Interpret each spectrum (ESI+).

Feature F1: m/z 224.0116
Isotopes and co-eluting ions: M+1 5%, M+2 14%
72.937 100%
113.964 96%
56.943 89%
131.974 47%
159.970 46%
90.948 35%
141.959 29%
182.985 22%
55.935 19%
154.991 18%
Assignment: Likely inorganic or metal-containing ion. Confidence 0.80. Retention 11.8 min. CE 53.

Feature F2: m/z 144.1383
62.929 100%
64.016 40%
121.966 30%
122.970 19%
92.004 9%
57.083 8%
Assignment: Best ion formula, uncertain: C8H18NO+. Much of the strong signal is not assigned to this ion. The spectrum may be mixed. Retention 11.8 min. CE 53.

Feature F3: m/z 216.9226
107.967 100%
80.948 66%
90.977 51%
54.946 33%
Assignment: Likely inorganic or metal-containing ion. Confidence 0.80. Retention 11.8 min. CE 53.

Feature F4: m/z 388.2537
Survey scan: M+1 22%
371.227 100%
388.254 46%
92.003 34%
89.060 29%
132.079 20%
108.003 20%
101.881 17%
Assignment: Best ion formula, uncertain: C16H38NO9+. Retention 12.0 min. CE 53.

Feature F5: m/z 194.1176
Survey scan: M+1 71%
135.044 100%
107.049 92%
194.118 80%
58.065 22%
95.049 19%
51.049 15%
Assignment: Neutral losses: C3H9N to 135.044. Formula: undetermined. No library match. Retention 12.0 min. CE 53.

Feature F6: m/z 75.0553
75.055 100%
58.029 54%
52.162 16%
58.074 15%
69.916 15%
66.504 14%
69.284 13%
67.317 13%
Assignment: C2H7N2O+; most likely C2H6N2O as [M+H]+. No structure assigned. The spectrum may be mixed. Retention 12.0 min. CE 53.

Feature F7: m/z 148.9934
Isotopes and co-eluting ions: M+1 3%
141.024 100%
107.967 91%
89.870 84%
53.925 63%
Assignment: Likely inorganic or metal-containing ion. Confidence 0.65. Retention 12.1 min. CE 53.

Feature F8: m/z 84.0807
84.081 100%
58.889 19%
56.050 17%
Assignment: Composition C5H10N+; not identified further. Possibly formed in the source. The spectrum may be mixed. Retention 12.1 min. CE 53.

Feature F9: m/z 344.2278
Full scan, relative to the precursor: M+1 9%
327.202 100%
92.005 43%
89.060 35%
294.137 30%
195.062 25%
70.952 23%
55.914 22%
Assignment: Best ion formula, uncertain: C14H34NO8+. This spectrum alone may not be enough to confirm it. Much of the strong signal is not assigned to this ion. Retention 12.1 min. CE 53.

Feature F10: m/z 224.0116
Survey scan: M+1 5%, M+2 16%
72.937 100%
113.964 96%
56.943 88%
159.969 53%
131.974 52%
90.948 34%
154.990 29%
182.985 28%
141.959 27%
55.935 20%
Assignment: Likely inorganic or metal-containing ion. Confidence 0.80. Retention 12.2 min. CE 53.

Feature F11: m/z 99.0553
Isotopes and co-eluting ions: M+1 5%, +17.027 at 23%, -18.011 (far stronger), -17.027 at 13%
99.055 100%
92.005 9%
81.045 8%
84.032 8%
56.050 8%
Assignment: Composition C4H7N2O+; not identified further. Confidence 0.97. Retention 12.2 min. CE 53.
Possible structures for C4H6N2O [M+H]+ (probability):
1H-imidazol-5-ylmethanol, OCc1cnc[nH]1: 10%
other: 90%
Peaks:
56.050 C3H6N+
81.045 C4H5N2+
99.055 C4H7N2O+ (precursor)

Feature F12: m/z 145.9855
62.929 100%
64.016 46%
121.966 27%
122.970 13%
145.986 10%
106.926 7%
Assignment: Likely inorganic or metal-containing ion. Confidence 0.80. Retention 12.2 min. CE 53.

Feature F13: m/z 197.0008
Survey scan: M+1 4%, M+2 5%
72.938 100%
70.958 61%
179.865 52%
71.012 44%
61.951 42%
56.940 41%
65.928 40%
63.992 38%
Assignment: Likely inorganic or metal-containing ion. Confidence 0.65. Retention 12.3 min. CE 53.

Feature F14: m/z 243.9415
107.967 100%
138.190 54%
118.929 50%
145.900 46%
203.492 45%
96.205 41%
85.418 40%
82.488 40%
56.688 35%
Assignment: Reads as salt cluster ion (C2H2NO7Na4+). This scan alone may not settle the call. Confidence 0.94. Retention 12.3 min. CE 53.

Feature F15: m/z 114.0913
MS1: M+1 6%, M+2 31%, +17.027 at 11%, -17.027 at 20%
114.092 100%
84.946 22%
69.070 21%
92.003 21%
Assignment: Composition C6H12NO+; not identified further. Retention 12.4 min. CE 53.

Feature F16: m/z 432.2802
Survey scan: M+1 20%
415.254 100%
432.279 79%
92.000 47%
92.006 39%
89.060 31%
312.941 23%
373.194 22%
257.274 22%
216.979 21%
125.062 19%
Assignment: Neutral losses: NH3 to 415.254. Formula: undetermined. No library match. Retention 12.4 min. CE 53.

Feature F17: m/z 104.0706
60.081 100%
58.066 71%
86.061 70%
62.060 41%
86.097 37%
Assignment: [M+H]+ of C4H9NO2; best candidate, uncertain: gamma-Aminobutyric acid, NCCCC(=O)O. This scan alone may not settle the call. Confidence 0.56. The spectrum may be mixed. Retention 12.7 min. CE 53.
Possible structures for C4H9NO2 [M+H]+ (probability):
gamma-Aminobutyric acid, NCCCC(=O)O: 56%
other: 44%
Peaks:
58.066 C3H8N+
60.081 C3H10N+
62.060 C2H8NO+
86.061 C4H8NO+

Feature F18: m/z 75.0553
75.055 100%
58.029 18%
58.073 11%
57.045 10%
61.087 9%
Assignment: C2H7N2O+; most likely C2H6N2O as [M+H]+. No structure assigned. Confidence 0.83. The spectrum may be mixed. Retention 12.8 min. CE 53.
Possible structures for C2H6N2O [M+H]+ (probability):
Acethydrazide, CC(=O)NN: 24%
Glycinamide, NCC(N)=O: 7%
other: 69%
Peaks:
57.045 C2H5N2+
58.029 C2H4NO+
75.055 C2H7N2O+ (precursor)

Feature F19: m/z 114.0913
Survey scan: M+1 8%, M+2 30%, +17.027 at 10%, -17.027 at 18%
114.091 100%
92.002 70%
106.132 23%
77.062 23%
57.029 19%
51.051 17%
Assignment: Best ion formula, uncertain: C6H12NO+. Much of the strong signal is not assigned to this ion. Retention 12.8 min. CE 53.

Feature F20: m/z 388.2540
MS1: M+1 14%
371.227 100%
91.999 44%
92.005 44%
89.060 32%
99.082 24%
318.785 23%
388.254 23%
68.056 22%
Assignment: Best ion formula, uncertain: C16H38NO9+. This spectrum alone may not be enough to confirm it. Retention 12.8 min. CE 53.

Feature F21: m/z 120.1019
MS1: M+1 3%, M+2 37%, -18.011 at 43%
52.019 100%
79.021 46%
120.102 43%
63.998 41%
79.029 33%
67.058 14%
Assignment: Best ion formula, uncertain: C5H14NO2+. Another ion of the same compound would help confirm this. Retention 12.9 min. CE 53.

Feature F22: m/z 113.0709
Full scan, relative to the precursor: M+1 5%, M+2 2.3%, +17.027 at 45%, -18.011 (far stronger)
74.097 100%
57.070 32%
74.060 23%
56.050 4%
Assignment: Composition C5H9N2O+; not identified further. This scan alone may not settle the call. Much of the strong signal is not assigned to this ion. Retention 12.9 min. CE 53.

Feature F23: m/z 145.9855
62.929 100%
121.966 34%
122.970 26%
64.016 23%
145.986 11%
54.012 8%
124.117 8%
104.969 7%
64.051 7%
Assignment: Likely inorganic or metal-containing ion. Confidence 0.80. Retention 13.0 min. CE 53.

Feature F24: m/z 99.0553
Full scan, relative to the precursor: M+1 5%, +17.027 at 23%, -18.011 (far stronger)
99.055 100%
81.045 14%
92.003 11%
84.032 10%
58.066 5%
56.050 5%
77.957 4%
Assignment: C4H7N2O+; most likely C4H6N2O as [M+H]+. No structure assigned. Confidence 0.74. Retention 13.0 min. CE 53.
Peaks:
56.050 C3H6N+
81.045 C4H5N2+
99.055 C4H7N2O+ (precursor)

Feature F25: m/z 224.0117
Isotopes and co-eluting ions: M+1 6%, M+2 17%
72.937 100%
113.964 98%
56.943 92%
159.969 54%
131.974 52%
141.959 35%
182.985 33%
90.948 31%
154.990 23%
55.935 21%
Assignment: Likely inorganic or metal-containing ion. Confidence 0.80. Retention 13.0 min. CE 53.

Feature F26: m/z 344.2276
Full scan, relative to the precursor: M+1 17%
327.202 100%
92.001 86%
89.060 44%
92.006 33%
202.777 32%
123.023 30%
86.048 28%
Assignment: Best ion formula, uncertain: C14H34NO8+. This spectrum alone may not be enough to confirm it. Much of the strong signal is not assigned to this ion. Retention 13.0 min. CE 53.

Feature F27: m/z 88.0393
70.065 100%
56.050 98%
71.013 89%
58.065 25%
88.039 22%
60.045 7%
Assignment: Composition C3H6NO2+; not identified further. The spectrum may be mixed. Retention 13.1 min. CE 53.

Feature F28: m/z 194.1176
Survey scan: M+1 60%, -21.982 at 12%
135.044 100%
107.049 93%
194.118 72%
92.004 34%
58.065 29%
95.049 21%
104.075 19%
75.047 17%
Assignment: Neutral losses: C3H9N to 135.044. Formula: undetermined. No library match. Retention 13.1 min. CE 53.

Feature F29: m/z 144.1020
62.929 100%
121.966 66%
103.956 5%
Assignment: Best ion formula, uncertain: C7H14NO2+. Much of the strong signal is not assigned to this ion. The spectrum may be mixed. Retention 13.2 min. CE 53.

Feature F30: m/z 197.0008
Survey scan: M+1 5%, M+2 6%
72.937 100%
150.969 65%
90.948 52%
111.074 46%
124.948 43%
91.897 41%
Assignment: Likely inorganic or metal-containing ion. Confidence 0.65. Retention 13.4 min. CE 53.

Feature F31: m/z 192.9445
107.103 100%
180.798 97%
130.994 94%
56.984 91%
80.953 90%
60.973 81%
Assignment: Likely inorganic or metal-containing ion. Confidence 0.65. Retention 13.4 min. CE 53.

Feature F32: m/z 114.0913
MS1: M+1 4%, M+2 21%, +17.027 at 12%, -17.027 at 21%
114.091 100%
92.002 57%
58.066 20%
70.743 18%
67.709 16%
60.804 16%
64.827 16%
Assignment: Composition C6H12NO+; not identified further. Another ion of the same compound would help confirm this. Much of the strong signal is not assigned to this ion. Retention 13.5 min. CE 53.

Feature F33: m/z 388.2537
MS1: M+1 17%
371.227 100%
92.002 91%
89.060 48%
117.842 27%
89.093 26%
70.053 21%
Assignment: Best ion formula, uncertain: C16H38NO9+. This spectrum alone may not be enough to confirm it. Much of the strong signal is not assigned to this ion. Retention 13.5 min. CE 53.

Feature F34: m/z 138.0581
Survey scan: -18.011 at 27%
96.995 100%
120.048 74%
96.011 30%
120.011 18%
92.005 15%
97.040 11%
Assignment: Neutral losses: H2O to 120.048, C3H6 to 96.011. Formula: undetermined. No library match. Retention 13.6 min. CE 53.

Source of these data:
Acquired on: Thermo Q Exactive Orbitrap
Study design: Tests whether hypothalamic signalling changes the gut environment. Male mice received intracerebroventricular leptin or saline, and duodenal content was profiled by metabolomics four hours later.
Run type: blank
Dataset: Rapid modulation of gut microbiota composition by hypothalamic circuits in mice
